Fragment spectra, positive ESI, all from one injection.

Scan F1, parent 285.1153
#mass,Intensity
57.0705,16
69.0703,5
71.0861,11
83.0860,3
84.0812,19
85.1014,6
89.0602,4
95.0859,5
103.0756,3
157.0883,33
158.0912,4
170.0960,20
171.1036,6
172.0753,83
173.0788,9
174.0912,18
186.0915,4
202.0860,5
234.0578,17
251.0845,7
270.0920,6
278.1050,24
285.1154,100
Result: By mass alone: 170.0960 C12H12N+, 95.0859 C7H11+, 85.1014 C6H13+, 84.0812 C5H10N+, 71.0861 C5H11+, 69.0703 C5H9+, 57.0705 C4H9+. Often a marker: 84.0812 (lysine or pipecolate immonium); isomers are possible. Formula candidates: C17H18ClN2+ 0.25. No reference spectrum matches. Eluted at 36.3 min.

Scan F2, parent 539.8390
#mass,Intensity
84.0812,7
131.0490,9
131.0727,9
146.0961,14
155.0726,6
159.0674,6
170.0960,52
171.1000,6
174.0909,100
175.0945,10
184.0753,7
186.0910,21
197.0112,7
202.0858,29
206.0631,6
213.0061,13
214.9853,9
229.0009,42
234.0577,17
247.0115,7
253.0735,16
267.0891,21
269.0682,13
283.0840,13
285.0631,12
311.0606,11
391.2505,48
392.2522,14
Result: By mass alone: 170.0960 C12H12N+, 146.0961 C10H12N+, 84.0812 C5H10N+. No confident formula. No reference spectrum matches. Eluted at 37.0 min.

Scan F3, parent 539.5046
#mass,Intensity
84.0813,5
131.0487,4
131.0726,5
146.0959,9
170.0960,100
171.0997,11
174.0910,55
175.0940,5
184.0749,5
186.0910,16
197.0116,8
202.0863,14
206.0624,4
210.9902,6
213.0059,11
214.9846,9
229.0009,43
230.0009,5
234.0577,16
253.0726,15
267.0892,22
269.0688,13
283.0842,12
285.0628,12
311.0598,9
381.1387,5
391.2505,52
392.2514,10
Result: By mass alone: 170.0960 C12H12N+, 146.0959 C10H12N+, 84.0813 C5H10N+. No confident formula. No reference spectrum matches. Eluted at 37.0 min.

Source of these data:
Method: carboxylic derivatization
Run type: blank
Dataset: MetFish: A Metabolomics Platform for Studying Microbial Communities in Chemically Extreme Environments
